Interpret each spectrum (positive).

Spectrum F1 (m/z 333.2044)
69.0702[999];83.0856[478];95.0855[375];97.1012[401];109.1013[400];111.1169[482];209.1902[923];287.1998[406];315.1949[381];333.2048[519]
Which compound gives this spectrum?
C20H29O4+; most likely C20H28O4 as [M+H]+. No structure assigned. (p = 0.84). Retention time: 4.9 min.
Candidates for C20H28O4 [M+H]+, with the chance of each: 0.19 Gibberellin A12, C=C1CC23CC1CCC2C1(C)CCCC(C)(C(=O)O)C1C3C(=O)O; 0.81 other
Peak formulas, by exact mass: 333.2048: precursor; 315.1949: C20H27O3+; 287.1998: C19H27O2+; 209.1902: C14H25O+; 111.1169: C8H15+; 109.1013: C8H13+; 97.1012: C7H13+; 95.0855: C7H11+; 83.0856: C6H11+; 69.0702: C5H9+

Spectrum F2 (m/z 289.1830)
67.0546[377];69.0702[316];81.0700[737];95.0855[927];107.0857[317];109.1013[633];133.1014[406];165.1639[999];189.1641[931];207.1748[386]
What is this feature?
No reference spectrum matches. Formula candidates: C15H29O3S+ (score 0.59, explains 97%). Under C15H29O3S+: fragments: 207.1748 C14H23O+, 189.1641 C14H21+, 165.1639 C12H21+, 133.1014 C10H13+, 109.1013 C8H13+, 107.0857 C8H11+, 95.0855 C7H11+, 81.0700 C6H9+, 69.0702 C5H9+, 67.0546 C5H7+. Retention time: 4.8 min.

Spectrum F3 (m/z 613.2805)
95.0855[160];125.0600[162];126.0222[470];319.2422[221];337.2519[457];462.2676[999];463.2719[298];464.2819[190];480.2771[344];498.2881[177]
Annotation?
[M+NH4]+ of C26H45NO10S2; a weak lead is 3-Sulfocholyltaurine, CC(CCC(=O)NCCS(=O)(=O)O)C1CCC2C3C(O)CC4CC(OS(=O)(=O)O)CCC4(C)C3CC(O)C12C or something close to it. (p = 0.52). Retention time: 4.8 min.
Candidates for C26H45NO10S2 [M+NH4]+, with the chance of each: 0.27 3-Sulfocholyltaurine, CC(CCC(=O)NCCS(=O)(=O)O)C1CCC2C3C(O)CC4CC(OS(=O)(=O)O)CCC4(C)C3CC(O)C12C; 0.14 CC(CCC(=O)NCCS(=O)(=O)O)C1CCC2C3C(OS(=O)(=O)O)CC4CC(O)CCC4(C)C3CC(O)C12C; 0.03 CC(CCC(=O)NCCS(=O)(=O)O)C1CCC2C3C(O)CC4CC(O)CCC4(C)C3CC(OS(=O)(=O)O)C12C (in silico); 0.56 other
Peak formulas, by exact mass: 462.2676: C22H40NO9+; 126.0222: C2H8NO3S+; 125.0600: C7H9O2+; 95.0855: C7H11+

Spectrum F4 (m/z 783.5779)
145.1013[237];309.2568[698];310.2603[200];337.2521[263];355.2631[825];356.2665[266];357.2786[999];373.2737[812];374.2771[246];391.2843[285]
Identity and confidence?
Tentative composition C48H79O8+. (p = 0.59). Retention time: 4.8 min.
Candidates for C48H78O8 [M+H]+, with the chance of each: 0.29 CC(CCC(=O)OC1CCC2(C)C(C1)CC(O)C1C2CC(O)C2(C)C(C(C)CCC(=O)O)CCC12)C1CCC2C3CCC4CC(O)CCC4(C)C3CC(O)C12C; 0.14 CC(CCC(=O)O)C1CCC2C3C(O)CC4CC(OC(=O)CCC(C)C5CCC6C7C(O)CC8CC(O)CCC8(C)C7CC(O)C56C)CCC4(C)C3CCC12C; 0.04 CC(CCC(=O)OC1CCC2(C)C(C1)CC(O)C1C2CC(O)C2(C)C(C(C)CCC(=O)O)CCC12)C1CCC2C3C(O)CC4CC(O)CCC4(C)C3CCC12C; 0.53 other
Peak formulas, by exact mass: 391.2843: C24H39O4+; 373.2737: C24H37O3+; 357.2786: C24H37O2+; 355.2631: C24H35O2+; 337.2521: C24H33O+; 309.2568: C23H33+; 145.1013: C11H13+

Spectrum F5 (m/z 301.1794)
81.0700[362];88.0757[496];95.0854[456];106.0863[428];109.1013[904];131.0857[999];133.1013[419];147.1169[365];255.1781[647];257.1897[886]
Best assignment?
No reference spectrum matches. No formula scored well. Precursor loses CO2 to 257.1897. By mass alone: 147.1169 C11H15+, 133.1013 C10H13+, 131.0857 C10H11+, 109.1013 C8H13+, 106.0863 C4H12NO2+, 95.0854 C7H11+, 88.0757 C4H10NO+, 81.0700 C6H9+. Retention time: 4.9 min.

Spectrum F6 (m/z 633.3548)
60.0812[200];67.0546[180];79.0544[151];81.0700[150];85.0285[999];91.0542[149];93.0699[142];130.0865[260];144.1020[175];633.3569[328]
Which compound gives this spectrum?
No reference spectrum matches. No formula scored well. By mass alone: 93.0699 C7H9+, 91.0542 C7H7+, 85.0285 C4H5O2+, 81.0700 C6H9+, 79.0544 C6H7+, 67.0546 C5H7+, 60.0812 C3H10N+. Retention time: 4.9 min.

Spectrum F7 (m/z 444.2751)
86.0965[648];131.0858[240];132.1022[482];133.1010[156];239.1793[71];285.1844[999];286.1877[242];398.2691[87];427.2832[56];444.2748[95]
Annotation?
C26H38NO5+; most likely C26H37NO5 as [M+H]+. No structure assigned. Likely class: Prenol lipids. (p = 0.86). Retention time: 4.8 min.
Candidates for C26H37NO5 [M+H]+, with the chance of each: 0.10 CCC(C)C(NC(=O)C(C)c1ccc2c(c1)CCC1C(C)(C(=O)O)CCCC21C)C(=O)O (in silico); 0.90 other
Peak formulas, by exact mass: 444.2748: precursor; 398.2691: C25H36NO3+; 285.1844: C19H25O2+; 239.1793: C18H23+; 133.1010: C10H13+; 132.1022: C6H14NO2+; 131.0858: C10H11+; 86.0965: C5H12N+

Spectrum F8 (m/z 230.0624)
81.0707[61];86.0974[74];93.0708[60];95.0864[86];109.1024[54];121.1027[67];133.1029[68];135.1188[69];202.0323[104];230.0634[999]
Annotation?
Tentative composition C13H12NOS+. This scan alone may not settle the call. Retention time: 4.7 min.

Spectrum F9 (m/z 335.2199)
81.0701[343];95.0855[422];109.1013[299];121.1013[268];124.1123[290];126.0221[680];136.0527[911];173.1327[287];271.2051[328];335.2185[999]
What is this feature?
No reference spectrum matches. No formula scored well. Precursor loses CH2O2 + H2O to 271.2051. By mass alone: 173.1327 C13H17+, 124.1123 C8H14N+, 121.1013 C9H13+, 109.1013 C8H13+, 95.0855 C7H11+, 81.0701 C6H9+. Retention time: 4.7 min.

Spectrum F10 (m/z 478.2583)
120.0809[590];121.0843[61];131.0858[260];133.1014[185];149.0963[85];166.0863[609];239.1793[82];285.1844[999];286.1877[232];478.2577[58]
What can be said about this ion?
C29H36NO5+; most likely C29H35NO5 as [M+H]+. No structure assigned. (p = 0.83). Retention time: 4.9 min.
Peak formulas, by exact mass: 478.2577: precursor; 285.1844: C19H25O2+; 239.1793: C18H23+; 166.0863: C9H12NO2+; 149.0963: C10H13O+; 133.1014: C10H13+; 131.0858: C10H11+; 120.0809: C8H10N+

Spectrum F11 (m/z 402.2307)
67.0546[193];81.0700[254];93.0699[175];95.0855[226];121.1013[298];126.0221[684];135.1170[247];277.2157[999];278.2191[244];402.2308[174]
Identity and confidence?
A weak lead: FA 18:3;O amide of taurine, C20H35NO5S, [M+H]+. (p = 0.62). Retention time: 4.7 min.
Peak formulas, by exact mass: 402.2308: precursor; 277.2157: C18H29O2+; 135.1170: C10H15+; 126.0221: C2H8NO3S+; 121.1013: C9H13+; 95.0855: C7H11+; 93.0699: C7H9+; 81.0700: C6H9+; 67.0546: C5H7+

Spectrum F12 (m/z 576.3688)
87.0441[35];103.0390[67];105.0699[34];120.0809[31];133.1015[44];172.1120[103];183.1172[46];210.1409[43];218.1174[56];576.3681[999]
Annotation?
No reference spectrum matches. Formula candidates: C29H55NO8P+ (score 0.31, explains 100%). By mass alone: 172.1120 C12H14N+, 133.1015 C10H13+, 120.0809 C8H10N+, 105.0699 C8H9+, 103.0390 C4H7O3+, 87.0441 C4H7O2+. Retention time: 4.7 min.

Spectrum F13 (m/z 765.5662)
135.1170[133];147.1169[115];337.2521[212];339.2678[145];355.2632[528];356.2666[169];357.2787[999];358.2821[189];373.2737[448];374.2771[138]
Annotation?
[M+H]+ of C48H76O7; a weak lead is CC(CCC(=O)OC1CCC2(C)C(C1)CC(O)C1C2CCC2(C)C(C(C)CCC(=O)O)CCC12)C1CCC2C3C(=O)CC4CC(O)CCC4(C)C3CCC12C or something close to it. This scan alone may not settle the call. (p = 0.51). Retention time: 4.8 min.
Candidates, with the chance of each: 0.22 CC(CCC(=O)OC1CCC2(C)C(C1)CC(O)C1C2CCC2(C)C(C(C)CCC(=O)O)CCC12)C1CCC2C3C(=O)CC4CC(O)CCC4(C)C3CCC12C as [M+H]+; 0.07 CC(CCC(=O)O)C1CCC2C3C(O)CC4CC(OC(=O)CCC(C)C5CCC6C7C(O)CC8CC(O)CCC8(C)C7CC(O)C56C)CCC4(C)C3CCC12C as [M+H-H2O]+; 0.04 CC(CCC(=O)OC1CCC2(C)C(CCC3C2CC(O)C2(C)C(C(C)CCC(=O)O)CCC32)C1)C1CCC2C3CCC4CC(O)CCC4(C)C3CC(=O)C12C as [M+H]+; 0.67 other
Peak formulas, by exact mass: 373.2737: C24H37O3+; 357.2787: C24H37O2+; 355.2632: C24H35O2+; 339.2678: C24H35O+; 337.2521: C24H33O+; 147.1169: C11H15+; 135.1170: C10H15+

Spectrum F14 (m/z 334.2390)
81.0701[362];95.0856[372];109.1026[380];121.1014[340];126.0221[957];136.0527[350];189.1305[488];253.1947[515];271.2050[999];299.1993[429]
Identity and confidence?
C20H32NO3+; most likely C20H28O3 as [M+NH4]+. No structure assigned. (p = 0.73). Retention time: 4.7 min.
Candidates for C20H28O3 [M+NH4]+, with the chance of each: 0.08 CC(C)(O)c1ccc2c(c1)CCC1C(C)(C(=O)O)CCCC21C; 0.04 Hardwickic acid, CC1CCC2(C)C(C(=O)O)=CCCC2C1(C)CCc1ccoc1; 0.88 other
Peak formulas, by exact mass: 299.1993: C20H27O2+; 271.2050: C19H27O+; 253.1947: C19H25+; 136.0527: C8H8O2+•; 121.1014: C9H13+; 95.0856: C7H11+; 81.0701: C6H9+

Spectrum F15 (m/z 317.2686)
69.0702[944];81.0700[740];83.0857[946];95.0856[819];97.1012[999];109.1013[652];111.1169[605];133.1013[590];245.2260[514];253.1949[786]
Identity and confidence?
[M+H]+ of C18H36O4; probably 9,10-Dihydroxystearic acid, CCCCCCCCC(O)C(O)CCCCCCCC(=O)O or a near isomer. (p = 0.81). Retention time: 4.8 min.
Peak formulas, by exact mass: 245.2260: C18H29+; 133.1013: C10H13+; 111.1169: C8H15+; 109.1013: C8H13+; 97.1012: C7H13+; 95.0856: C7H11+; 83.0857: C6H11+; 81.0700: C6H9+; 69.0702: C5H9+

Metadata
Species: Mus musculus
Acquired on: Q-Exactive
Preparation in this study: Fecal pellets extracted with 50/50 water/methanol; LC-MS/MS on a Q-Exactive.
Sample: treatment: intermittent hypoxia (IHH); extract: 50/50 water/methanol; medium: high-fat diet; genotype: LDLR knockout; latitude and longitude as deposited: 32.84 N, 117.26 W; cage: 9; dose: 4 weeks; setting: In chamber; material: feces; time: collection 2
Study: Mouse Fecal Metabolites
